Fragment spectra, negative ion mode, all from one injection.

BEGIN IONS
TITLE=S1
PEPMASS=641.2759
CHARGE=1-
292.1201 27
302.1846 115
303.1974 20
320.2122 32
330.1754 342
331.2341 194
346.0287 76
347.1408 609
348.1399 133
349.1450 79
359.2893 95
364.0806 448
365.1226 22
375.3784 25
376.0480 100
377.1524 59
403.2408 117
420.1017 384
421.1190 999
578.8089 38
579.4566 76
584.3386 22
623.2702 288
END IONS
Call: Tentative formulas, best first: C34H40F3N4O3S- (score 0.11, explains 92%). RT 4441 s. Collision energy 35.

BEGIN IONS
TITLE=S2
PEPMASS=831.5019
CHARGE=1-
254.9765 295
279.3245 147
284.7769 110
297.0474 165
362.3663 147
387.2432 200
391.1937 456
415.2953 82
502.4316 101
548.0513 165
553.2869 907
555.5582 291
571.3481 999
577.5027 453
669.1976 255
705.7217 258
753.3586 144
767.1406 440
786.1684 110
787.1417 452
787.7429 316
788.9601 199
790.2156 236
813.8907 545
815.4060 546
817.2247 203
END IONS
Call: Tentatively the lipid PI 34:3 (C43H77O13P, [M-H]-). Some main peaks are unassigned, so the spectrum may be mixed. The spectrum may be mixed. RT 4546 s. Collision energy 35.

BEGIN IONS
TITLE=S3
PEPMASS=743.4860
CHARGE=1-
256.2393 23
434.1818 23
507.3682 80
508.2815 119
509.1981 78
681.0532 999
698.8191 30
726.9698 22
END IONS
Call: Tentative composition C40H72O10P-. Some main peaks are unassigned, so the spectrum may be mixed. RT 4593 s. Collision energy 35.

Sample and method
MS platform: LTQ-FT (Thermo Fisher Scientific)
Sample: blank or medium control
Data set: LC-MS analysis of parsley
Repository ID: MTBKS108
